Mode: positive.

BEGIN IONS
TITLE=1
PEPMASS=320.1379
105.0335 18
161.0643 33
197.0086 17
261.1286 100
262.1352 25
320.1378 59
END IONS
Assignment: No confident formula. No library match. Retention 2.1 min.

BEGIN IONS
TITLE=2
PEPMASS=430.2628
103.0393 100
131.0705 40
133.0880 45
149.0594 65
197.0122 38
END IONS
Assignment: Ion formula C18H40NO10+; adduct and structure open. This scan alone may not settle the call. Retention 2.9 min.
Peak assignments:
- 103.0393 C4H7O3+
- 131.0705 C6H11O3+
- 149.0594 C9H9O2+

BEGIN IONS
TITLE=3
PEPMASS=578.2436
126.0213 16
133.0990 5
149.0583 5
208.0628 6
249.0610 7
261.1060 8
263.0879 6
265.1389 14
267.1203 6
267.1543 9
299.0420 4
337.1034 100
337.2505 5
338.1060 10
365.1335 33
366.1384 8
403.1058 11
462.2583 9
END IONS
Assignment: Tentative composition C26H44NO9S2+. This scan alone may not settle the call. Retention 3.0 min.
Peak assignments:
- 126.0213 C2H8NO3S+
- 149.0583 C9H9O2+
- 208.0628 C7H14NO4S+
- 337.2505 C24H33O+
Candidates, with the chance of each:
- 3-Sulfocholyltaurine, CC(CCC(=O)NCCS(=O)(=O)O)C1CCC2C3C(O)CC4CC(OS(=O)(=O)O)CCC4(C)C3CC(O)C12C as [M+H-H2O]+ (0.05)
- CC(CCC(=O)NCCS(=O)(=O)O)C1CCC2C3C(O)C=C4CC(OS(=O)(=O)O)CCC4(C)C3CCC12C as [M+H]+ (0.04)
- CC(CCC(=O)NCCS(=O)(=O)O)C1CCC2C3C(OS(=O)(=O)O)C(O)C4CC(O)CCC4(C)C3CCC12C as [M+H-H2O]+ (0.03)
- not listed (0.88)

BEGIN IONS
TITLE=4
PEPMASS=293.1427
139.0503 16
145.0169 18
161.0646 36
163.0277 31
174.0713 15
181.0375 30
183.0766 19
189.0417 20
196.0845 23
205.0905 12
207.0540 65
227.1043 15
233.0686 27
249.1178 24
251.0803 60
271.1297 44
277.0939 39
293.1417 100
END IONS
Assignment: Reads as calcium adduct ion (CaC15H25O3+). Retention 3.3 min.

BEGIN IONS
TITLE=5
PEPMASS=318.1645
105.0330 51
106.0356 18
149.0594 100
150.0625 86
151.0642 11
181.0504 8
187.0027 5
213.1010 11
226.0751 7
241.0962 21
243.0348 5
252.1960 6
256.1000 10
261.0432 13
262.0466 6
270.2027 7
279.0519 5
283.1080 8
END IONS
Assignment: Tentative composition C13H24N3O6+. The call may need more than this one scan. Retention 3.4 min.
Peak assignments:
- 105.0330 C7H5O+
- 149.0594 C9H9O2+ (loss of C4H15N3O4)
Candidates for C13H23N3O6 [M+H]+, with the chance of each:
- Ile-Asp-Ala, CCC(C)C(N)C(=O)NC(CC(=O)O)C(=O)NC(C)C(=O)O (0.16)
- Leu-Asp-Ala, CC(C)CC(N)C(=O)NC(CC(=O)O)C(=O)NC(C)C(=O)O (0.06)
- not listed (0.78)

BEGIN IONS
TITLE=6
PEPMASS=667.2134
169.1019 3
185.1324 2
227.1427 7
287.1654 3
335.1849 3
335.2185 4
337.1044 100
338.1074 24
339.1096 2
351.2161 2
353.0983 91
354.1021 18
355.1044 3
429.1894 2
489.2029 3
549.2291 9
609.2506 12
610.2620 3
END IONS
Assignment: Candidate ion formulas, none certain: C38H35O11+, score 0.14; C36H36NaO11+, score 0.09. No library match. Retention 5.3 min.

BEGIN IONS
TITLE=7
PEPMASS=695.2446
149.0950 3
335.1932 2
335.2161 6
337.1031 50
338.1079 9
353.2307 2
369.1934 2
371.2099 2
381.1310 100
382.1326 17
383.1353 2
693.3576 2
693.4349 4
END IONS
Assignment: Candidate ion formulas, none certain: C33H44O14P+, score 0.09. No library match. Retention 5.9 min.

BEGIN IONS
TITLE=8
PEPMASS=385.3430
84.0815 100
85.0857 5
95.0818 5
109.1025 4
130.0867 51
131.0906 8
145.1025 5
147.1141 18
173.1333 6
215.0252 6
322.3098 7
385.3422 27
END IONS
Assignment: C22H45N2O3+; most likely C22H44N2O3 as [M+H]+. No structure assigned. Class: Carboxylic acids and derivatives. Retention 6.5 min.
Peak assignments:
- 84.0815 C5H10N+
- 109.1025 C8H13+
- 130.0867 C6H12NO2+
- 145.1025 C11H13+
- 147.1141 C6H15N2O2+
- 173.1333 C13H17+
- 322.3098 C21H40NO+ (loss of CH5NO2)
- 385.3422 C22H45N2O3+ precursor
Candidates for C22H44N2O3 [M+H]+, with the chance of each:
- 2-amino-6-(hexadecanoylamino)hexanoic acid, CCCCCCCCCCCCCCCC(=O)NCCCCC(N)C(=O)O (0.18)
- Lys-C16:0, CCCCCCCCCCCCCCCC(=O)NC(CCCCN)C(=O)O (0.12)
- not listed (0.70)

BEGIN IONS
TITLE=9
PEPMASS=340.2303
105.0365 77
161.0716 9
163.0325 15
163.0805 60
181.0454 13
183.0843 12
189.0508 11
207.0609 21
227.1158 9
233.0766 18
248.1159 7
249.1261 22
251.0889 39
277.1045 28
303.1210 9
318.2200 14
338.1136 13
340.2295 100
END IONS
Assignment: Tentative composition C19H34NO2S+. The call may need more than this one scan. Some main peaks are unassigned, so the spectrum may be mixed. Retention 7.6 min.

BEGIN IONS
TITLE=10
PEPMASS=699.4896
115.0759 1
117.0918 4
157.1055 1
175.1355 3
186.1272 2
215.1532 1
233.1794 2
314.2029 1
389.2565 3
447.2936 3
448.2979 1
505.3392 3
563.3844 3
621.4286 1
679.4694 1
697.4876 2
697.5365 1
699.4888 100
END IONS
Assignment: Tentative composition C39H72O8P+. This ion alone may not settle the call. Retention 9.0 min.

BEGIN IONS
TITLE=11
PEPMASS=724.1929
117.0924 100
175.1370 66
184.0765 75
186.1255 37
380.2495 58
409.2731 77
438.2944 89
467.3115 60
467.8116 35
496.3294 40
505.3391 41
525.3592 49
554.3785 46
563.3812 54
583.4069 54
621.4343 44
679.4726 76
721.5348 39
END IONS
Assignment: Fragments with one fitting formula: 117.0924 C6H13O2+. No confident formula. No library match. Retention 9.6 min.

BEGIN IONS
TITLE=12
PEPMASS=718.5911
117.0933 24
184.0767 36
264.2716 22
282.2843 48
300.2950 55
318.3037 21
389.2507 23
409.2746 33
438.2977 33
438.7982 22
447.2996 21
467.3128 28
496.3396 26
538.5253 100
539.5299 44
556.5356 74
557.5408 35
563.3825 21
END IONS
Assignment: Neutral losses: C6H10O5 to 556.5356, C6H12O6 to 538.5253. No confident formula. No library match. Retention 9.6 min.

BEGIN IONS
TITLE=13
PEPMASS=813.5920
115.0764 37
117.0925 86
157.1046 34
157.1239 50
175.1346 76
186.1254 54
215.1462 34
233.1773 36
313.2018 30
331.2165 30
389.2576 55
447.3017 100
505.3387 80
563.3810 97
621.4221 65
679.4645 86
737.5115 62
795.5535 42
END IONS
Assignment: Fragments with one fitting formula: 157.1239 C9H17O2+, 117.0925 C6H13O2+. No confident formula. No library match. Retention 9.8 min.

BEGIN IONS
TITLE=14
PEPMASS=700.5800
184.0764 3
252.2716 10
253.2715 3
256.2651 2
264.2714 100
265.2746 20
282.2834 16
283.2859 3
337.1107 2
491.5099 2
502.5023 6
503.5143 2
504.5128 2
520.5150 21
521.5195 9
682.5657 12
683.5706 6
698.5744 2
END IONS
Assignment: Tentatively the lipid HexCer 34:1;O2 (C40H77NO8, [M+H]+). Some main peaks are unassigned, so the spectrum may be mixed. Retention 10.0 min.

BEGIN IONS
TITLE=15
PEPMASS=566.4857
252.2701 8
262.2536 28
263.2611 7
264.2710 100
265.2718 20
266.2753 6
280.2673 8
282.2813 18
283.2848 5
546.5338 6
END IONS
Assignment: Tentatively the lipid Cer 38:6;O2 (C38H65NO3, [M+H-H2O]+). Retention 10.9 min.
Peak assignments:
- 252.2701 C17H34N+
- 262.2536 C18H32N+
- 264.2710 C18H34N+
- 282.2813 C18H36NO+

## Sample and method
Source: Homo sapiens
Instrument: maXis
Study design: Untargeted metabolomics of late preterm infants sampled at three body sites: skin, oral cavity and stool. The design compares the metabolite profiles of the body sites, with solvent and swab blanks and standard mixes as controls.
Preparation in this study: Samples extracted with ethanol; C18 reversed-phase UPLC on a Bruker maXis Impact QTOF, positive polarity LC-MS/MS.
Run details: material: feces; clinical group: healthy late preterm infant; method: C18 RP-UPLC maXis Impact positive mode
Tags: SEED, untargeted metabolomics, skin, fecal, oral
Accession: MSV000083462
